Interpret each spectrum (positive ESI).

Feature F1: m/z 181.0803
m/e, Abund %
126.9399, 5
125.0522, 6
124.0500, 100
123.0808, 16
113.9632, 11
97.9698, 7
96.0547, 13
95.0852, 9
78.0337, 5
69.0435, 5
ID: Small ions: 96.0547 C4H6N3+, 95.0852 C7H11+. Observed at 1.1 min.

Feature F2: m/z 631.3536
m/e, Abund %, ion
329.1559, 18, 
177.1121, 32, C8H17O4+
173.0800, 22, C8H13O4+
155.0696, 35, C8H11O3+
133.0862, 100, C6H13O3+
129.0544, 19, C6H9O3+
111.0440, 25, C6H7O2+
99.0444, 31, C5H7O2+
89.0592, 65, C4H9O2+
87.0444, 33, C4H7O2+
ID: C28H55O15+; most likely C28H54O15 as [M+H]+. No structure assigned. Observed at 3.9 min.
Chance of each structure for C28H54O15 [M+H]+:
  OCCOCCOCCOCCOCCOCCOC1COC2C(OCCOCCOCCOCCOCCO)COC12 (in silico) (0.05)
  O=C(O)CCCCC(=O)OCCOCCOCCOCCOCCOCCOCCOCCOCCOCCOCCO (0.04)
  O=C(CCCCC(=O)OCCOCCOCCOCCOCCOCCO)OCCOCCOCCOCCOCCO (in silico) (0.03)
  none of these (0.88)

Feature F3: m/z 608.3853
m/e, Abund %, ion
591.3545, 21, C26H55O14+ (NH3 lost)
347.1510, 9, 
339.1393, 9, 
327.1432, 10, C16H23O7+
309.1947, 12, 
279.1211, 11, C15H19O5+
221.1368, 10, C10H21O5+
177.1095, 39, 
133.0856, 100, C6H13O3+
89.0597, 82, C4H9O2+
ID: [M+NH4]+ of C26H54O14, probably HO-PEG13-OH, OCCOCCOCCOCCOCCOCCOCCOCCOCCOCCOCCOCCOCCO. Class: Organooxygen compounds. Observed at 3.9 min.
Chance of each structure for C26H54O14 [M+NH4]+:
  HO-PEG13-OH, OCCOCCOCCOCCOCCOCCOCCOCCOCCOCCOCCOCCOCCO (0.70)
  none of these (0.30)

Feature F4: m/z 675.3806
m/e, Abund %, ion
673.3420, 100, 
357.1593, 15, 
341.1535, 14, C24H21O2+
209.0818, 16, 
155.0687, 20, C8H11O3+
133.0852, 56, C6H13O3+
131.0706, 19, C6H11O3+
111.0426, 18, C6H7O2+
99.0448, 16, 
89.0601, 38, C4H9O2+
ID: Ion formula probably C30H59O16+. A better scan would help confirm this. Observed at 4.0 min.
Chance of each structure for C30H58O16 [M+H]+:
  O=C(O)CCCCC(=O)OCCOCCOCCOCCOCCOCCOCCOCCOCCOCCOCCOCCO (0.11)
  COC(=O)CCOCCOCCOCCOCCOCCOCCOCCOCCOCCOCCOCCOCCC(=O)OC (0.03)
  none of these (0.86)

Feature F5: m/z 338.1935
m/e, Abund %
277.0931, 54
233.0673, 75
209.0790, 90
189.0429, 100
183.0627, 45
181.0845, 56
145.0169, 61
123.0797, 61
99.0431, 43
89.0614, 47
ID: Not annotated. Observed at 4.0 min.

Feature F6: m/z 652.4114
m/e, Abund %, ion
652.4185, 17, 
635.3868, 24, 
329.1580, 19, C16H25O7+
293.1329, 13, 
221.1384, 17, C10H21O5+
209.0775, 28, 
177.1106, 68, C8H17O4+
175.1094, 11, 
133.0851, 100, C6H13O3+
89.0591, 76, C4H9O2+
ID: [M+NH4]+ of C28H58O15, probably HO-PEG14-OH, OCCOCCOCCOCCOCCOCCOCCOCCOCCOCCOCCOCCOCCOCCO. Class: Organooxygen compounds. Observed at 4.0 min.
Chance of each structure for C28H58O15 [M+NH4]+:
  HO-PEG14-OH, OCCOCCOCCOCCOCCOCCOCCOCCOCCOCCOCCOCCOCCOCCO (0.81)
  none of these (0.19)

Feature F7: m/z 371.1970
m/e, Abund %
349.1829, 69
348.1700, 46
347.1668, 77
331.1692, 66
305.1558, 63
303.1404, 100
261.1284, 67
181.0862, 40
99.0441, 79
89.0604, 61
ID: Small ions: 99.0441 C5H7O2+. Observed at 4.0 min.

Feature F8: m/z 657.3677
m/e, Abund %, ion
657.3658, 100, C28H58NaO15+ (precursor)
357.1499, 3, 
341.1539, 4, 
339.1432, 6, C17H23O7+
329.1585, 11, C16H25O7+
327.1404, 3, 
309.1682, 3, C17H25O5+
295.1097, 6, 
237.1088, 5, 
209.0791, 8, 
ID: [M+Na]+ of C28H58O15, probably HO-PEG14-OH, OCCOCCOCCOCCOCCOCCOCCOCCOCCOCCOCCOCCOCCOCCO. This ion alone may not settle the call. Observed at 4.0 min.

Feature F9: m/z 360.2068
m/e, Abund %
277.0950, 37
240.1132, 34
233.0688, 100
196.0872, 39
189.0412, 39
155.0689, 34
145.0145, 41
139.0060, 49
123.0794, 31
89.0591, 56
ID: Small ions: 89.0591 C4H9O2+. Observed at 4.1 min.

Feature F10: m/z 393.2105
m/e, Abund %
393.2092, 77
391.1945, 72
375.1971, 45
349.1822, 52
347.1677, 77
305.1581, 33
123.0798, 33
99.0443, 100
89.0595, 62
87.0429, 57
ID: Mass differences fit C2H6O to 347.1677. Small ions: 99.0443 C5H7O2+, 89.0595 C4H9O2+. Ranked ion formulas (unconfirmed): C17H30N4NaO5+ 0.09. Observed at 4.1 min.

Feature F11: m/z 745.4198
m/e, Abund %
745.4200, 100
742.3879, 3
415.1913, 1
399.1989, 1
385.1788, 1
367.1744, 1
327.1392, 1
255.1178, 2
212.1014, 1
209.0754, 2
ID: Ion formula probably C32H66NaO17+. This ion alone may not settle the call. Observed at 4.1 min.

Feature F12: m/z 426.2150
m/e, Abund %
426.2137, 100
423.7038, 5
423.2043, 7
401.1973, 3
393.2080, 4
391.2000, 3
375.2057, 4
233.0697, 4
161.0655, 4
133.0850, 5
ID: Unknown. Observed at 4.2 min.

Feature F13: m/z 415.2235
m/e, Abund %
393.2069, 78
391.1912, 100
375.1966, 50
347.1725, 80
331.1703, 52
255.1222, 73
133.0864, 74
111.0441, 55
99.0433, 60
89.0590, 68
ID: Small ions: 111.0441 C6H7O2+, 89.0590 C4H9O2+. Observed at 4.2 min.

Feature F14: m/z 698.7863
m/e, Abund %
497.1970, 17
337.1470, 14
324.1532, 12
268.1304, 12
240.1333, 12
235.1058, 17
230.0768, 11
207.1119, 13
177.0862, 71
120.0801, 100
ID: Small ions: 120.0801 C8H10N+. Observed at 4.2 min.

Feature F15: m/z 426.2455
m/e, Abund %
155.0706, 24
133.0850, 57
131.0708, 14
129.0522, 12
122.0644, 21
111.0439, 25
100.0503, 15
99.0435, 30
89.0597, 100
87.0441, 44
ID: Small ions: 111.0439 C6H7O2+, 100.0503 C3H6N3O+, 99.0435 C5H7O2+, 89.0597 C4H9O2+, 87.0441 C4H7O2+. Observed at 4.2 min.

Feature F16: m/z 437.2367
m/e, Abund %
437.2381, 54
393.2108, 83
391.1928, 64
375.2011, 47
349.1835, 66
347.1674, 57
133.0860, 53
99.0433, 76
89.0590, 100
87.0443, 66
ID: Mass differences fit C2H6O to 391.1928. Small ions: 133.0860 C6H13O3+, 89.0590 C4H9O2+, 87.0443 C4H7O2+. Ranked ion formulas (unconfirmed): C18H38NaO10+ 0.28; C19H34N4NaO6+ 0.13. Observed at 4.2 min.

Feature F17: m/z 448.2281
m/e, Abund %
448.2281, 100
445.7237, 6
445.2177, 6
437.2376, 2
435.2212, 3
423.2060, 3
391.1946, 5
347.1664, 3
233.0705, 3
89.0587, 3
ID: Small ions: 89.0587 C4H9O2+. Observed at 4.2 min.

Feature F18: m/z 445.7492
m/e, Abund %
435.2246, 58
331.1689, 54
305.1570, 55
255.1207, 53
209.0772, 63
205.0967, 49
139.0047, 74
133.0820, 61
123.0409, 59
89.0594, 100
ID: Small ions: 89.0594 C4H9O2+. Observed at 4.2 min.

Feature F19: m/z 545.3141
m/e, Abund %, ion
542.7774, 26, 
239.1485, 18, C10H23O6+
197.0799, 18, 
177.1107, 32, C8H17O4+
155.0715, 20, 
133.0845, 95, C6H13O3+
123.0393, 25, 
95.0503, 17, 
89.0595, 100, C4H9O2+
87.0428, 24, C4H7O2+
ID: Ion formula probably C24H49O13+. A better scan would help confirm this. Observed at 4.3 min.

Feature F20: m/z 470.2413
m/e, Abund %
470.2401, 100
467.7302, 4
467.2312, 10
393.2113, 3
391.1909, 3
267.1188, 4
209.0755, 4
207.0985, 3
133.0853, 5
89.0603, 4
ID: Small ions: 133.0853 C6H13O3+. Observed at 4.3 min.

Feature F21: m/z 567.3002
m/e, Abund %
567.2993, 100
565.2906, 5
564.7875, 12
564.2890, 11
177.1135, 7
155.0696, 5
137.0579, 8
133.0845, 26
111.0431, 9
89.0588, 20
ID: Small ions: 155.0696 C8H11O3+, 89.0588 C4H9O2+. Observed at 4.3 min.

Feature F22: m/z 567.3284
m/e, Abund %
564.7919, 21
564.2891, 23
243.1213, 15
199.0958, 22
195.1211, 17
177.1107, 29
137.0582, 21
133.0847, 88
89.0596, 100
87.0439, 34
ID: Small ions: 89.0596 C4H9O2+, 87.0439 C4H7O2+. Observed at 4.3 min.

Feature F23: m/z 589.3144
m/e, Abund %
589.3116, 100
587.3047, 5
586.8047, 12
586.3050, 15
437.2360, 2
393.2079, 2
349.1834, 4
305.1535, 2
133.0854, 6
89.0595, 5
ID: Small ions: 133.0854 C6H13O3+, 89.0595 C4H9O2+. Observed at 4.3 min.

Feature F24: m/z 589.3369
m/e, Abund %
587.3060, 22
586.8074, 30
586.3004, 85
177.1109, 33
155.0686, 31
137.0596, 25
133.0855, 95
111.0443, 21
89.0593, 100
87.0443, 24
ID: Small ions: 133.0855 C6H13O3+, 111.0443 C6H7O2+, 89.0593 C4H9O2+, 87.0443 C4H7O2+. Observed at 4.3 min.

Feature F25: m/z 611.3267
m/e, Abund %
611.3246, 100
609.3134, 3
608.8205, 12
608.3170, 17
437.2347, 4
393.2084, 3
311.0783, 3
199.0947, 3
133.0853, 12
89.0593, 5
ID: Small ions: 133.0853 C6H13O3+, 89.0593 C4H9O2+. Observed at 4.4 min.

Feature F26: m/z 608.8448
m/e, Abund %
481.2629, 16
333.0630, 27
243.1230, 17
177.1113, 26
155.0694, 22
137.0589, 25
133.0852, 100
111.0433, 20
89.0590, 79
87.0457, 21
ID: Small ions: 155.0694 C8H11O3+, 133.0852 C6H13O3+, 89.0590 C4H9O2+. Observed at 4.4 min.

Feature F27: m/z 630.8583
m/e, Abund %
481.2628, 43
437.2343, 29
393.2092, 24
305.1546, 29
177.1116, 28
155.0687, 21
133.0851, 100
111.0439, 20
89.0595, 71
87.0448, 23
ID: Small ions: 133.0851 C6H13O3+, 111.0439 C6H7O2+, 89.0595 C4H9O2+. Observed at 4.4 min.

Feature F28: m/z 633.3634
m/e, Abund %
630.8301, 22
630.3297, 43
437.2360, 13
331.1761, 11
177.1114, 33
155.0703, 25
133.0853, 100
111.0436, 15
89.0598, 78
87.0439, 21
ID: Small ions: 155.0703 C8H11O3+, 133.0853 C6H13O3+, 111.0436 C6H7O2+, 89.0598 C4H9O2+, 87.0439 C4H7O2+. Observed at 4.4 min.

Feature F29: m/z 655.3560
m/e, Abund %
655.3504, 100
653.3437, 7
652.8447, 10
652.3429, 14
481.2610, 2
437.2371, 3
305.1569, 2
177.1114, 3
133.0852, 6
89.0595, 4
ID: Small ions: 133.0852 C6H13O3+, 89.0595 C4H9O2+. Observed at 4.4 min.

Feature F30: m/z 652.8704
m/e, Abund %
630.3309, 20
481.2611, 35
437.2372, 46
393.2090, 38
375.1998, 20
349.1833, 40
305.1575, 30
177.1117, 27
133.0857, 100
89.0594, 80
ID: Small ions: 133.0857 C6H13O3+, 89.0594 C4H9O2+. Observed at 4.4 min.

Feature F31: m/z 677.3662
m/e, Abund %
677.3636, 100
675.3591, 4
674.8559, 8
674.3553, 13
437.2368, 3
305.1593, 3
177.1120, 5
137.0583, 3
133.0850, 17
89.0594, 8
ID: Small ions: 89.0594 C4H9O2+. Observed at 4.4 min.

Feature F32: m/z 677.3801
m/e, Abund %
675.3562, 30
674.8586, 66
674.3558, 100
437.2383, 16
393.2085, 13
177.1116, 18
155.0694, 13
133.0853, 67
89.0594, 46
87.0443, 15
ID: Small ions: 155.0694 C8H11O3+, 133.0853 C6H13O3+, 89.0594 C4H9O2+, 87.0443 C4H7O2+. Observed at 4.4 min.

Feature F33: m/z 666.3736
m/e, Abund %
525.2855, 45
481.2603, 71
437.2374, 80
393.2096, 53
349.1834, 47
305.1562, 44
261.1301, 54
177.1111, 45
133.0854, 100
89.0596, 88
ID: Small ions: 133.0854 C6H13O3+, 89.0596 C4H9O2+. Observed at 4.5 min.

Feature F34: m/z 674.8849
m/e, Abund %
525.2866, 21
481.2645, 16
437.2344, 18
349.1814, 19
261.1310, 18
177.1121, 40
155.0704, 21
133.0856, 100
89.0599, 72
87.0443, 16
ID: Small ions: 133.0856 C6H13O3+, 89.0599 C4H9O2+, 87.0443 C4H7O2+. Observed at 4.5 min.

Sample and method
Species named by the depositors: Homo sapiens
Instrument: maXis
Method: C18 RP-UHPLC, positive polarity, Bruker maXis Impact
Extract: ethanol
Dataset: CIAO C18-LC-MS/MS Positive Polarity
